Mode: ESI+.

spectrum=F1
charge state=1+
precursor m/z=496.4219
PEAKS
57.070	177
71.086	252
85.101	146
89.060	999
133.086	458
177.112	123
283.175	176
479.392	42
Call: Fragments: 479.392 C26H55O7+, 283.175 C12H27O7+, 85.101 C6H13+, 71.086 C5H11+, 57.070 C4H9+. [M+NH4]+ of C26H54O7; a weak lead is 3,6,9,12,15,18-Hexaoxadotriacontan-1-ol, CCCCCCCCCCCCCCOCCOCCOCCOCCOCCOCCO or something close to it. Class: Organooxygen compounds. Confidence 0.59. RT 303 s.
Structure candidates for C26H54O7 [M+NH4]+, most likely first: 3,6,9,12,15,18-Hexaoxadotriacontan-1-ol, CCCCCCCCCCCCCCOCCOCCOCCOCCOCCOCCO, p=59%; none of these, p=41%

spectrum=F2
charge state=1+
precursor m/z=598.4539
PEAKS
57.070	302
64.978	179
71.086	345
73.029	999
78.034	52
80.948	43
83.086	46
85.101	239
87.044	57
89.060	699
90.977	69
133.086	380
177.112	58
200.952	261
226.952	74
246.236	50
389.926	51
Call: C30H64NO10+; most likely C30H60O10 as [M+NH4]+. No structure assigned. A better scan would help confirm this. Confidence 0.90. RT 304 s.
Structure candidates for C30H60O10 [M+NH4]+, most likely first: CCCCCCCCCCCCCC(=O)OCCOCCOCCOCCOCCOCCOCCOCCO, p=42%; none of these, p=58%

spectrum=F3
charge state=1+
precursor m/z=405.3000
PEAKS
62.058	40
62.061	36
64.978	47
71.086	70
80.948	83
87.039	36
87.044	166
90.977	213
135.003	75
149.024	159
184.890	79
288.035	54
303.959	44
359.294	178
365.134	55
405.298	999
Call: Neutral losses: CH2O2 to 359.294. Best ion formula, uncertain: C25H41O4+. RT 304 s.

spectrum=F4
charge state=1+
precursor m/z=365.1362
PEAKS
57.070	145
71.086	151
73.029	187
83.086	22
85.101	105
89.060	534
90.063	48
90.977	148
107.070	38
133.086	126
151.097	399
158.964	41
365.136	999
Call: Tentatively Di(propylene glycol) dibenzoate, CC(COCC(C)OC(=O)c1ccccc1)OC(=O)c1ccccc1 (C20H22O5, [M+Na]+). Class: Benzene and substituted derivatives. Another ion of the same compound would help confirm this. Confidence 0.57. RT 304 s.

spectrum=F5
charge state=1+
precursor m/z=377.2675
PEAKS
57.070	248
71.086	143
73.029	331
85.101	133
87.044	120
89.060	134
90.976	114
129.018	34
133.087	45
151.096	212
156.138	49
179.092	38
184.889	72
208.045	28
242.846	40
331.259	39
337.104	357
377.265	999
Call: By mass alone: 73.029 C3H5O2+, 71.086 C5H11+, 57.070 C4H9+. No confident formula. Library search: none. RT 305 s.

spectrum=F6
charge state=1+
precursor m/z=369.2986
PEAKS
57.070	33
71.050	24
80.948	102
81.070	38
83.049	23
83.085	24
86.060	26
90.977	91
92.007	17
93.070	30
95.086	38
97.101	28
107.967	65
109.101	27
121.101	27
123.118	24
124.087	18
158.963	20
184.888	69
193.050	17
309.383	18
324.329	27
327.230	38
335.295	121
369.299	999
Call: Best ion formula, uncertain: C22H41O4+. A better scan would help confirm this. RT 305 s.

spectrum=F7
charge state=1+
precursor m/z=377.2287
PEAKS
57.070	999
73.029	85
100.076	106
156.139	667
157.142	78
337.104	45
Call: Best ion formula, uncertain: C29H29+. Possibly formed in the source. Confidence 0.64. RT 307 s.

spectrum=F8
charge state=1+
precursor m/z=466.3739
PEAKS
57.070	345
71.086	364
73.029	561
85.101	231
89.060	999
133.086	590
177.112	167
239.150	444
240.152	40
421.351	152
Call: Neutral losses: CH3NO to 421.351. C24H52NO7+; most likely C24H48O7 as [M+NH4]+. No structure assigned. A better scan would help confirm this. Confidence 0.92. RT 308 s.
Structure candidates for C24H48O7 [M+NH4]+, most likely first: CCCCCCCCCCCCCC(=O)OCCOCCOCCOCCOCCO, p=31%; none of these, p=69%

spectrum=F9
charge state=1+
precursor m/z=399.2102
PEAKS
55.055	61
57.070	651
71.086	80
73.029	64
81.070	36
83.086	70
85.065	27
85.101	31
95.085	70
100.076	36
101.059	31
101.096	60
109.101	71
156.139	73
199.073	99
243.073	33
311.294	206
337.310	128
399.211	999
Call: By mass alone: 109.101 C8H13+, 71.086 C5H11+, 57.070 C4H9+. No confident formula. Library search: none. RT 308 s.

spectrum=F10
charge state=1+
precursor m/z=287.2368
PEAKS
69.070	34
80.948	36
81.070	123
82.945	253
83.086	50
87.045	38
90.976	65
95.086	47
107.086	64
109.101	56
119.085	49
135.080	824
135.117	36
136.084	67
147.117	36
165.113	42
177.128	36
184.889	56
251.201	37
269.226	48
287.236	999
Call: C20H31O+; most likely C20H30O as [M+H]+. No structure assigned. Confidence 0.72. RT 310 s.
Structure candidates for C20H30O [M+H]+, most likely first: CC1=CC23CCC4C(C)(C)CCCC4(C)C2CC1CC3=O, p=5%; Ferruginol, CC(C)c1cc2c(cc1O)C1(C)CCCC(C)(C)C1CC2, p=5%; none of these, p=90%

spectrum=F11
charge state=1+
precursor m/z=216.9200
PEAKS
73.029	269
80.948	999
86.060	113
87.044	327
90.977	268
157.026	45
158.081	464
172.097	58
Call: No confident formula. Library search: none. RT 311 s.

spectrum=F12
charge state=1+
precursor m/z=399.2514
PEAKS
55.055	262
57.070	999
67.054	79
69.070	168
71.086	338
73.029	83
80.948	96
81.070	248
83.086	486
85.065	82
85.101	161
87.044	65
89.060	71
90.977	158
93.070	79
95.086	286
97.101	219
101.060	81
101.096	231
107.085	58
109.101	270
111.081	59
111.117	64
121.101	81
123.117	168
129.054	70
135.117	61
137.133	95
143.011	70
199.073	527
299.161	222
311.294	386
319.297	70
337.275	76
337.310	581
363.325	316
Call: Fragment formulas: 199.073 C6H16O5P+, 109.101 C8H13+, 95.086 C7H11+, 83.086 C6H11+, 71.086 C5H11+, 57.070 C4H9+. [M+H]+ of C18H39O7P, probably Tri(butoxyethyl)phosphate, CCCCOCCOP(=O)(OCCOCCCC)OCCOCCCC. Confidence 0.81. RT 311 s.
Structure candidates for C18H39O7P [M+H]+, most likely first: Tri(butoxyethyl)phosphate, CCCCOCCOP(=O)(OCCOCCCC)OCCOCCCC, p=81%; none of these, p=19%

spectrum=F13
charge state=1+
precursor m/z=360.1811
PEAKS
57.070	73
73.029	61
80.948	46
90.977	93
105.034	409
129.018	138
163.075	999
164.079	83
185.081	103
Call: Fragments: 185.081 C9H13O4+, 163.075 C10H11O2+, 129.018 C5H5O4+, 105.034 C7H5O+. Tentatively Di(propylene glycol) dibenzoate, CC(COCC(C)OC(=O)c1ccccc1)OC(=O)c1ccccc1 (C20H22O5, [M+NH4]+). Class: Benzene and substituted derivatives. Confidence 0.60. RT 311 s.
Structure candidates for C20H22O5 [M+NH4]+, most likely first: Di(propylene glycol) dibenzoate, CC(COCC(C)OC(=O)c1ccccc1)OC(=O)c1ccccc1, p=60%; 2-(2-benzoyloxypropoxy)propyl benzoate, CC(COC(=O)c1ccccc1)OCC(C)OC(=O)c1ccccc1, p=14%; 2-(1-benzoyloxypropan-2-yloxy)propyl benzoate, CC(COC(=O)c1ccccc1)OC(C)COC(=O)c1ccccc1, p=6%; 3-(3-benzoyloxypropoxy)propyl benzoate, O=C(OCCCOCCCOC(=O)c1ccccc1)c1ccccc1, p=4%; none of these, p=16%

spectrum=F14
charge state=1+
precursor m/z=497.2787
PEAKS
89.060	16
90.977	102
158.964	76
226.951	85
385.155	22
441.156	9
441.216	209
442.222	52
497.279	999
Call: Neutral losses: C4H8 to 441.216. Ion formula C28H43NaO4P+; adduct and structure open. Another ion of the same compound would help confirm this. RT 312 s.

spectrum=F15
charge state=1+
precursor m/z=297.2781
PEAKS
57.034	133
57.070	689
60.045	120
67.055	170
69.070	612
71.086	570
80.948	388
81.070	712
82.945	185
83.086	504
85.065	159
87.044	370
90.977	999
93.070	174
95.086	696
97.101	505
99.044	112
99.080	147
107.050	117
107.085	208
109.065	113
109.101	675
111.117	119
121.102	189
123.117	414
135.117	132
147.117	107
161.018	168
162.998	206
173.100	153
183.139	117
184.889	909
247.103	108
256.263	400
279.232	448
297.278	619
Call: C19H37O2+; most likely C19H36O2 as [M+H]+. No structure assigned. Confidence 0.72. RT 312 s.

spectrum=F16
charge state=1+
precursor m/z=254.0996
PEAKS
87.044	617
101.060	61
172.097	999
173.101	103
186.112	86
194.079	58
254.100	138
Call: Fragment formulas: 186.112 C9H16NO3+, 172.097 C8H14NO3+, 87.044 C4H7O2+. Tentatively 2-[acetyl(2-acetyloxyethyl)amino]ethyl acetate, CC(=O)OCCN(CCOC(C)=O)C(C)=O (C10H17NO5, [M+Na]+). Class: Carboxylic acids and derivatives. Confidence 0.65. RT 312 s.
Structure candidates for C10H17NO5 [M+Na]+, most likely first: 2-[acetyl(2-acetyloxyethyl)amino]ethyl acetate, CC(=O)OCCN(CCOC(C)=O)C(C)=O, p=65%; none of these, p=35%

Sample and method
Mass spectrometer: Q Exactive
Run type: blank
Method: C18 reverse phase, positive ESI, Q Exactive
